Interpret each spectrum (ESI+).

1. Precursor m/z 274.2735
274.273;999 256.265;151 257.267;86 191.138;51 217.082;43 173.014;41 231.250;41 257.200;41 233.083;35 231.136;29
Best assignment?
Best ion formula, uncertain: C16H36NO2+. Elutes at 5.3 min.

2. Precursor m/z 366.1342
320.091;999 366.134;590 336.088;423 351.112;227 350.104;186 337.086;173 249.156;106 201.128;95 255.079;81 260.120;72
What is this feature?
Likely formula C21H19NO5 ([M+H]+, ion C21H20NO5+). Elutes at 4.0 min.

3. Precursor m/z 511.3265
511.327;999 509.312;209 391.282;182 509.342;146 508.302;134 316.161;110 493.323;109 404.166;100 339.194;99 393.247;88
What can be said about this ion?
Best ion formula, uncertain: C28H47O8+. Elutes at 6.4 min.

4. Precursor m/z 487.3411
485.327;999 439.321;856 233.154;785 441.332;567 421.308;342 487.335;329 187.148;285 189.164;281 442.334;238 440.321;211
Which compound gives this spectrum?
Ion formula C30H47O5+; adduct and structure open. Elutes at 5.8 min.

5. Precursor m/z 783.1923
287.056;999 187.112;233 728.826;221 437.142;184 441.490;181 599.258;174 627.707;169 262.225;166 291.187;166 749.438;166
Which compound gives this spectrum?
Best ion formula, uncertain: C41H35O16+. Another ion of the same compound would help confirm this. Much of the strong signal is not assigned to this ion. Elutes at 5.3 min.

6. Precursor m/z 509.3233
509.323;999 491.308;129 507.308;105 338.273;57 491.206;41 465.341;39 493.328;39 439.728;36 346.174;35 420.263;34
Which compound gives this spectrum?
Best ion formula, uncertain: C30H46NaO5+. Elutes at 6.3 min.

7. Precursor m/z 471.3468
201.164;999(C15H21+) 189.163;599(C14H21+) 435.326;578(C30H43O2+ (loss of 2 H2O)) 187.148;508(C14H19+) 389.319;264(C29H41+ (loss of CH6O4)) 215.180;225(C16H23+) 267.210;218(C20H27+) 203.177;210 235.172;196 219.174;195(C15H23O+)
Which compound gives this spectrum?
Likely formula C30H46O4 ([M+H]+, ion C30H47O4+). Elutes at 5.9 min.

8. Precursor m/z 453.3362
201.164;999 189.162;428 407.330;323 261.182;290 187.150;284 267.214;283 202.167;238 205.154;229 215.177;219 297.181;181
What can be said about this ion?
Ion formula C30H45O3+; adduct and structure open. Much of the strong signal is not assigned to this ion. Elutes at 5.6 min.

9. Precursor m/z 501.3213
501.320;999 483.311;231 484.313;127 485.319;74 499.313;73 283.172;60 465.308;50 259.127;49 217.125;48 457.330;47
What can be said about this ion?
Best ion formula, uncertain: C30H45O6+. Elutes at 4.5 min.

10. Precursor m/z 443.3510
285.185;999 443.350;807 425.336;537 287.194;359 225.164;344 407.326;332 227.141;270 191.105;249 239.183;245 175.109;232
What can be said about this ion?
Ion formula C29H47O3+; adduct and structure open. Elutes at 6.1 min.

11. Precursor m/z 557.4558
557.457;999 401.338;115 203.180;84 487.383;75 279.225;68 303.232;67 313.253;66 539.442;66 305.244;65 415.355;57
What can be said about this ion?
Best ion formula, uncertain: C36H61O4+. Elutes at 6.6 min.

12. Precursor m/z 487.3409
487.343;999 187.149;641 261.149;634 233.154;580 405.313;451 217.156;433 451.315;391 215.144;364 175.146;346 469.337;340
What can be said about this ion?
Ion formula C30H47O5+; adduct and structure open. Elutes at 5.3 min.

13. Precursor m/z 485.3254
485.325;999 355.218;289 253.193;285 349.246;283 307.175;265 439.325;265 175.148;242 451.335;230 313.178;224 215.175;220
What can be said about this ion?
Ion formula C30H45O5+; adduct and structure open. This scan alone may not settle the call. Much of the strong signal is not assigned to this ion. Elutes at 5.4 min.

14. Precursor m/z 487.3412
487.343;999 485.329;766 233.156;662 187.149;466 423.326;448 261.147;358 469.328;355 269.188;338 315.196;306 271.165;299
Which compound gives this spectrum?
Likely formula C30H46O5 ([M+H]+, ion C30H47O5+). Elutes at 5.3 min.

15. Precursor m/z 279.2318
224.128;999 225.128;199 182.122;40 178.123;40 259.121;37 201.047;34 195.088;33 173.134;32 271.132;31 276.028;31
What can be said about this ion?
Best ion formula, uncertain: C18H31O2+. Much of the strong signal is not assigned to this ion. Elutes at 6.5 min.

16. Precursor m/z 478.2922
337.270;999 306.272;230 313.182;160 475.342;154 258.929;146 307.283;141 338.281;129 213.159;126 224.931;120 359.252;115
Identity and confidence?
Ion formula C23H45NO7P+; adduct and structure open. Elutes at 6.3 min.

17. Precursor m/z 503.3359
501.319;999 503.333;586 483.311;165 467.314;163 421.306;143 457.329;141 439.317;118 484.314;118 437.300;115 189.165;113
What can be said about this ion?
Precursor loses 2 H2O to 467.314, CH2O2 to 457.329. Elutes at 4.9 min.

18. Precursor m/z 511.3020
511.303;999(C29H44NaO6+ precursor) 453.260;841(C26H38NaO5+ (loss of C3H6O)) 454.268;244(C26H39NaO5+•) 187.146;75 320.106;56 333.224;55 455.253;55 265.161;52 301.175;51 255.070;51
Best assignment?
Best ion formula, uncertain: C29H44NaO6+. Elutes at 4.1 min.

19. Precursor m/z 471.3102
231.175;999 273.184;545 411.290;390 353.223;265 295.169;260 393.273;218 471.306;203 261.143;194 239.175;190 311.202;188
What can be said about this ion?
Ion formula C29H43O5+; adduct and structure open. Elutes at 4.1 min.

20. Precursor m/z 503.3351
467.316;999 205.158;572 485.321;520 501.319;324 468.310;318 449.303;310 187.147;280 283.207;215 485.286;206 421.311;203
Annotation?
Ion formula C30H47O6+; adduct and structure open. Elutes at 4.9 min.

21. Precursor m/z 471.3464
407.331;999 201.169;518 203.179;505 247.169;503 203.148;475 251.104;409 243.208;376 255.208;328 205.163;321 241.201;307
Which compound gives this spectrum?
Ion formula C30H47O4+; adduct and structure open. Much of the strong signal is not assigned to this ion. Elutes at 5.8 min.

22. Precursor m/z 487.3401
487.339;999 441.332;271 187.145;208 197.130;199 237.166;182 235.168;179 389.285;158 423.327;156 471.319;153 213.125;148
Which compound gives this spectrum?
Best ion formula, uncertain: C30H47O5+. Elutes at 5.0 min.

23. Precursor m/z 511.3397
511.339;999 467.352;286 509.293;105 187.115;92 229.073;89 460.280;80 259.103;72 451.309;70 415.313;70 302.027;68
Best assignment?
Best ion formula, uncertain: C30H48NaO5+. Elutes at 5.6 min.

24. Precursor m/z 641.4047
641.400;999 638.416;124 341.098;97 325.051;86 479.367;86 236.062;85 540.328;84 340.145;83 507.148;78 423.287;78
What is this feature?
Best ion formula, uncertain: C36H58NaO8+. This scan alone may not settle the call. Elutes at 6.3 min.

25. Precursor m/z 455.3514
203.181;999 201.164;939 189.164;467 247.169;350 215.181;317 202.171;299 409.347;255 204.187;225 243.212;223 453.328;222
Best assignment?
Ion formula C30H47O3+; adduct and structure open. This scan alone may not settle the call. Elutes at 6.5 min.

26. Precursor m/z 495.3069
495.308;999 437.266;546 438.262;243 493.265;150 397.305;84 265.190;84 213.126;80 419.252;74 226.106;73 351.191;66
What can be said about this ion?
Best ion formula, uncertain: C29H44NaO5+. Another ion of the same compound would help confirm this. Elutes at 5.1 min.

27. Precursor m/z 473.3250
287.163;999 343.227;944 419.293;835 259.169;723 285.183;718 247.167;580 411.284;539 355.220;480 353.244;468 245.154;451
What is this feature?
Best ion formula, uncertain: C29H45O5+. Elutes at 4.4 min.

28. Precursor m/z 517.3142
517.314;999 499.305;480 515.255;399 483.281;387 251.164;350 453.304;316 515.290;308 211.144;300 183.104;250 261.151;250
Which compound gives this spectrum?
Best ion formula, uncertain: C30H45O7+. This scan alone may not settle the call. Much of the strong signal is not assigned to this ion. Elutes at 4.1 min.

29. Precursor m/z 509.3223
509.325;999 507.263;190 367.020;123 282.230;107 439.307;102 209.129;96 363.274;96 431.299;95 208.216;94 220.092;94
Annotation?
Ion formula C30H46NaO5+; adduct and structure open. Another ion of the same compound would help confirm this. Elutes at 5.5 min.

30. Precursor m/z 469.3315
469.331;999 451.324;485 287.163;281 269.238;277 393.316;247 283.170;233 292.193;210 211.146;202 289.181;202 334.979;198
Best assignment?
Best ion formula, uncertain: C30H45O4+. Elutes at 6.1 min.

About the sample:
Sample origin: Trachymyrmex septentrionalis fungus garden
Mass spectrometer: maXis
Extract: dichloromethane/methanol
Material: fungus garden
Method: C18 reversed phase, ESI, maXis Q-TOF
Project: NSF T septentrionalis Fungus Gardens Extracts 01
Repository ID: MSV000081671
